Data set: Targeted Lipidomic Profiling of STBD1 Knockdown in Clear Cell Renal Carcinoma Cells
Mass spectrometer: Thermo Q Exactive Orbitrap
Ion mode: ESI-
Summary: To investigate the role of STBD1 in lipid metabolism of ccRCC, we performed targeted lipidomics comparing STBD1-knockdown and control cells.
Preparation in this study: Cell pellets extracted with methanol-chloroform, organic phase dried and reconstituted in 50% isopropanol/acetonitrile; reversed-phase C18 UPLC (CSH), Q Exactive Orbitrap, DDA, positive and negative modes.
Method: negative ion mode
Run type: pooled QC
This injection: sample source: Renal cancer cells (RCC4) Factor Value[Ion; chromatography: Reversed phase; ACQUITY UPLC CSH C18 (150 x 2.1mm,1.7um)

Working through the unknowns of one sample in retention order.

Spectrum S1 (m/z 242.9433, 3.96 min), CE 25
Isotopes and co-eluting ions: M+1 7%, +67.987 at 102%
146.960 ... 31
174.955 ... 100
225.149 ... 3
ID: Likely inorganic or metal-containing ion. This scan alone may not settle the call.

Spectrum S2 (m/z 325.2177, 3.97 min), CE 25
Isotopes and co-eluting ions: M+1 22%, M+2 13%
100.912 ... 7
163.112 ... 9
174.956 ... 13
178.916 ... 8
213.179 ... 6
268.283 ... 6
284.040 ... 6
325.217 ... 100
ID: Composition C22H29O2-; not identified further. This scan alone may not settle the call.

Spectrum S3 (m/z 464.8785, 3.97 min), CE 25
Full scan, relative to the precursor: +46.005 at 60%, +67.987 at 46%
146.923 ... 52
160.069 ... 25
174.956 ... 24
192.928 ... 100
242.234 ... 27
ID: Likely inorganic or metal-containing ion.

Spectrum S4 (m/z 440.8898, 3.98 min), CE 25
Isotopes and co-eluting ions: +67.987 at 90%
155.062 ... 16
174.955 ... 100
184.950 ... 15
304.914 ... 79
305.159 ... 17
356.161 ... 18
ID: Likely inorganic or metal-containing ion.

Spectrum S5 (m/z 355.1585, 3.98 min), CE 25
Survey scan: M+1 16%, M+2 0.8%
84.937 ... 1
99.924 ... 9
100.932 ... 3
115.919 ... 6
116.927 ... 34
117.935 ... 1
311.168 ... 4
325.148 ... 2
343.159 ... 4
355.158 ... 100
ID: Probably not a sample metabolite as such: iron adduct ion, FeC17H31O4-.

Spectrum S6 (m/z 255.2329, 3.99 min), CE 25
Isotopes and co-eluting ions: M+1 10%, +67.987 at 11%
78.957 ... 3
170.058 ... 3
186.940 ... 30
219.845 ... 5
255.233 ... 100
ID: Best ion formula, uncertain: C16H31O2-.

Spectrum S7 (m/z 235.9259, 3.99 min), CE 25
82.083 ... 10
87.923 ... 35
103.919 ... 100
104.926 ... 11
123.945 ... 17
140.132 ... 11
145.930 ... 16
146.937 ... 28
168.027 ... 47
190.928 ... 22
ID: Likely inorganic or metal-containing ion.

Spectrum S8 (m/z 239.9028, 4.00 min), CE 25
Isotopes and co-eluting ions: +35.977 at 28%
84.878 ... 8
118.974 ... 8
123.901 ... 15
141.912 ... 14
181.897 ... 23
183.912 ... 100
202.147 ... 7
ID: Likely inorganic or metal-containing ion.

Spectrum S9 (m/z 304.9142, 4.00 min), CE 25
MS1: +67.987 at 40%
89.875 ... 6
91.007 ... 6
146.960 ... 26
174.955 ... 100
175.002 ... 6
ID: Likely inorganic or metal-containing ion.

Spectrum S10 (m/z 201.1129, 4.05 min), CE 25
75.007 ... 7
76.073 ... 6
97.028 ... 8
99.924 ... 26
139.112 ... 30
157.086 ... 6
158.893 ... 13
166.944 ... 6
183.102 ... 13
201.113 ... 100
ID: Best ion formula, uncertain: C10H17O4-. This scan alone may not settle the call. The spectrum may be mixed.

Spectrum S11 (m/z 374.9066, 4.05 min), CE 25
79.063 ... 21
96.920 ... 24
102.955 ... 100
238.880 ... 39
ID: Likely inorganic or metal-containing ion. The spectrum may be mixed.

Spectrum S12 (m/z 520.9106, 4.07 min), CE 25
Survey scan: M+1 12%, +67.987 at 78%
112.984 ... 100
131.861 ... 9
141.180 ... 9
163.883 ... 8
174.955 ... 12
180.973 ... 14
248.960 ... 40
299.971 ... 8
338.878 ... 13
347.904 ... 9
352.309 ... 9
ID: Likely inorganic or metal-containing ion.

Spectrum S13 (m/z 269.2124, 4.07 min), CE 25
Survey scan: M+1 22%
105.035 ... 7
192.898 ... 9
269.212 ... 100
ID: Best ion formula, uncertain: C16H29O3-. This scan alone may not settle the call.

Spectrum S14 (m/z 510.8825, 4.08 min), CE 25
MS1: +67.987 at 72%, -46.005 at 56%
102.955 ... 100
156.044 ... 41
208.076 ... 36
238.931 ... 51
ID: Likely inorganic or metal-containing ion. This scan alone may not settle the call.

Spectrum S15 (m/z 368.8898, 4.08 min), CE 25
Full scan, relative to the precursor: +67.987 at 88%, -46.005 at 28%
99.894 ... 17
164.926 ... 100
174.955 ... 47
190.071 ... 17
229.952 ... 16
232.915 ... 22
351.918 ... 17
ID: Likely inorganic or metal-containing ion.
